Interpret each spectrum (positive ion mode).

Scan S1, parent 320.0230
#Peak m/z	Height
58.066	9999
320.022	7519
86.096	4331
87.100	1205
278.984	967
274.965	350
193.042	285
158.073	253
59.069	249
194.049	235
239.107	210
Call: By mass alone: 86.096 C5H12N+, 58.066 C3H8N+. Tentative formulas, best first: C16H12Cl2NO2+ (78% of fragment height). Eluted at 0.8 min.

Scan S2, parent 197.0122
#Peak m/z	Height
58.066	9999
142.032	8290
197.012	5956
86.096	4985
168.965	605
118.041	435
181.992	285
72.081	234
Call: Unknown. Eluted at 0.8 min.

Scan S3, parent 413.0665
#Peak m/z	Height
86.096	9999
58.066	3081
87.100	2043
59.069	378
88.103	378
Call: By mass alone: 86.096 C5H12N+, 58.066 C3H8N+. Eluted at 0.8 min.

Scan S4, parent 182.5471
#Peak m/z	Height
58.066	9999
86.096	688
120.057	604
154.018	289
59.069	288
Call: No confident match or formula. Eluted at 1.0 min.

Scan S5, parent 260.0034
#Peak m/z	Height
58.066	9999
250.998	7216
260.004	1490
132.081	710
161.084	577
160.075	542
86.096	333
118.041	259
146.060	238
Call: By mass alone: 58.066 C3H8N+. Eluted at 0.7 min.

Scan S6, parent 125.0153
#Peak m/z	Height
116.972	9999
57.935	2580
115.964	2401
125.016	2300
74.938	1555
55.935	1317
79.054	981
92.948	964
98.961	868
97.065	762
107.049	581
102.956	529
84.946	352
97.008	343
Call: Likely inorganic or metal-containing ion. Eluted at 0.7 min.

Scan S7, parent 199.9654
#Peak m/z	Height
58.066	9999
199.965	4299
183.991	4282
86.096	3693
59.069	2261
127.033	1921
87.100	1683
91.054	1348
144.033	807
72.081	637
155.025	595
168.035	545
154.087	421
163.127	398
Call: Not annotated. Eluted at 0.8 min.

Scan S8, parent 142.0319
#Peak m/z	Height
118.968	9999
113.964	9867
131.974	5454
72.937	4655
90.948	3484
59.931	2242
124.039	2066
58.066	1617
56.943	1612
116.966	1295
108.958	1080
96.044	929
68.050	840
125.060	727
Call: Likely chromium adduct ion: CrC4H12NO+. Eluted at 0.9 min.

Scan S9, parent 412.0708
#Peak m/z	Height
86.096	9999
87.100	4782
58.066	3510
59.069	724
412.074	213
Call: By mass alone: 86.096 C5H12N+, 58.066 C3H8N+. Eluted at 0.9 min.

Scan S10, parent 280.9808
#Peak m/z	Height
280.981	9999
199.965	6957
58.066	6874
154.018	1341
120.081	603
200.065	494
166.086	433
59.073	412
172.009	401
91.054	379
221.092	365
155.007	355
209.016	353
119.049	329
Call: By mass alone: 58.066 C3H8N+. Eluted at 1.0 min.

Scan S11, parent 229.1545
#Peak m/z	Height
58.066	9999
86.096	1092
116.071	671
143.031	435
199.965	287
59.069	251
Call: C11H21N2O3+; most likely C11H20N2O3 as [M+H]+. No structure assigned. Eluted at 0.9 min.
Assigned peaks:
m/z 58.066 C3H8N+ loss of C8H13NO3
m/z 86.096 C5H12N+ loss of C6H9NO3
m/z 116.071 C5H10NO2+ loss of C6H11NO

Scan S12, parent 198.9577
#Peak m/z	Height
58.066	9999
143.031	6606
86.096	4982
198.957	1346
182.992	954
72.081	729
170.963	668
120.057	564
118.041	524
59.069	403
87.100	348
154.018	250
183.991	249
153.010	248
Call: Not annotated. Eluted at 0.8 min.

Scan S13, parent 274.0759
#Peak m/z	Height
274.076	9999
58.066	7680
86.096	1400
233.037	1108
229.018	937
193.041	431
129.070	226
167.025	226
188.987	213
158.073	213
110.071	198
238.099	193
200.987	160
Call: Ion formula probably C13H18Cl2NO+. Eluted at 0.7 min.
Assigned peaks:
m/z 58.066 C3H8N+
m/z 86.096 C5H12N+ loss of C8H6Cl2O
m/z 229.018 C11H11Cl2O+ loss of C2H7N
m/z 233.037 C10H13Cl2NO+•
m/z 274.076 precursor

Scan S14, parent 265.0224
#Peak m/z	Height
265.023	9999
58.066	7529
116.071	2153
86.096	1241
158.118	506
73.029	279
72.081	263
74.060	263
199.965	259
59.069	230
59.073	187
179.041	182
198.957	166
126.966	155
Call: By mass alone: 116.071 C5H10NO2+, 58.066 C3H8N+. Tentative formulas, best first: C7H10N2O7P+ (53% of fragment height). Eluted at 0.9 min.

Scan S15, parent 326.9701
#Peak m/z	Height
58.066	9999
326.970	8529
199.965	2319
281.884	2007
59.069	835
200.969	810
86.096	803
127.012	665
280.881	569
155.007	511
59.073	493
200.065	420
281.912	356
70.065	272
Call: By mass alone: 86.096 C5H12N+, 58.066 C3H8N+. Eluted at 0.9 min.

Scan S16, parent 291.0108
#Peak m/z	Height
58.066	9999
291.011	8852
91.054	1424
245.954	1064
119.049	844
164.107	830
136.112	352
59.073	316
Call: Losses from the precursor: C2H7N to 245.954. By mass alone: 58.066 C3H8N+. Eluted at 0.8 min.

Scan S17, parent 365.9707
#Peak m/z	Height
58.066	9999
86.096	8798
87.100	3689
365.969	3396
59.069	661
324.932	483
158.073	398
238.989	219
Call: By mass alone: 86.096 C5H12N+, 58.066 C3H8N+. Eluted at 0.8 min.

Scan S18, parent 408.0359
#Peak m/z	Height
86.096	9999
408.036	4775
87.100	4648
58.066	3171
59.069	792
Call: C15H25Br2N2O+; most likely C15H24Br2N2O as [M+H]+. No structure assigned. What was isolated is the M+1 isotope of that ion. Eluted at 1.0 min.

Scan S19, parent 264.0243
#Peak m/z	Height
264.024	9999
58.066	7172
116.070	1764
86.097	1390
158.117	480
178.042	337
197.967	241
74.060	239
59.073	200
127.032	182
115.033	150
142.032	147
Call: Tentative formulas, best first: C6H12NNaO7P+ (58% of fragment height). The first would be C6H12NO7P as [M+Na]+. Under C6H12NNaO7P+: peaks explained: 116.070 C5H10NO2+, 58.066 C3H8N+. Eluted at 1.0 min.

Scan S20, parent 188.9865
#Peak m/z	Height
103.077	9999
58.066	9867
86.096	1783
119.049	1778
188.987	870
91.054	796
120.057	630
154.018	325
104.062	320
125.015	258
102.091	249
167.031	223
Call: Unknown. Eluted at 0.7 min.

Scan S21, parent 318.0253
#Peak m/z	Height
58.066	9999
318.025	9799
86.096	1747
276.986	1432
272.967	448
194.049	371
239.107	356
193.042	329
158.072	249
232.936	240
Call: By mass alone: 86.096 C5H12N+, 58.066 C3H8N+. Tentative formulas, best first: C15H12NO3S2+ (74% of fragment height). The first would be C15H11NO3S2 as [M+H]+. Eluted at 0.8 min.

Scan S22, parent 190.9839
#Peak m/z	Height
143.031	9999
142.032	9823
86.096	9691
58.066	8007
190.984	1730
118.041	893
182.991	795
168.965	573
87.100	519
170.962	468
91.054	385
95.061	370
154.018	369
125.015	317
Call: Unassigned. Eluted at 0.7 min.

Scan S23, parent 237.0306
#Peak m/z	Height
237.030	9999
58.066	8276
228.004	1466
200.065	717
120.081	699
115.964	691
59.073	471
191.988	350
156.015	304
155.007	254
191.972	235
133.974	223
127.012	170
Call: By mass alone: 58.066 C3H8N+. Eluted at 0.7 min.

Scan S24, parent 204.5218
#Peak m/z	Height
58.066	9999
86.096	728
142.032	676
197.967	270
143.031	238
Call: Unassigned. Eluted at 1.0 min.

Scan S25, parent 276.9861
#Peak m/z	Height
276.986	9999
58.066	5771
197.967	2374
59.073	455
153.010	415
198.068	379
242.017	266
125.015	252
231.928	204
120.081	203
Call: Tentative formulas, best first: C9H10ClN2O2S2+ (84% of fragment height). The first would be C9H9ClN2O2S2 as [M+H]+. Under C9H10ClN2O2S2+: fragments: 197.967 C7H4NO2S2+, 153.010 C8H6ClO+, 125.015 C7H6Cl+, 58.066 C3H8N+. Eluted at 1.0 min.

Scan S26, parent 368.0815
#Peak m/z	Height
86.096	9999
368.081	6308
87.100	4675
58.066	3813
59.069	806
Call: By mass alone: 86.096 C5H12N+, 58.066 C3H8N+. Eluted at 0.8 min.

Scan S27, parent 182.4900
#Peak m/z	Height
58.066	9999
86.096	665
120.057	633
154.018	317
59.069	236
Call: No confident match or formula. Eluted at 0.8 min.

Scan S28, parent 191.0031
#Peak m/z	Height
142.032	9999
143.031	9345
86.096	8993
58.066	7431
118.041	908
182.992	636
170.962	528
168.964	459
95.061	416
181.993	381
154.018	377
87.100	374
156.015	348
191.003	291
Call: Not annotated. Eluted at 0.7 min.

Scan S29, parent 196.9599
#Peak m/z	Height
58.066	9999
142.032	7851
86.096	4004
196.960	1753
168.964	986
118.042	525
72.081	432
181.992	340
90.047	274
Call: Unknown. Eluted at 0.8 min.

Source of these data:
Source given for the study: environmental samples
Instrument: Q Exactive
Study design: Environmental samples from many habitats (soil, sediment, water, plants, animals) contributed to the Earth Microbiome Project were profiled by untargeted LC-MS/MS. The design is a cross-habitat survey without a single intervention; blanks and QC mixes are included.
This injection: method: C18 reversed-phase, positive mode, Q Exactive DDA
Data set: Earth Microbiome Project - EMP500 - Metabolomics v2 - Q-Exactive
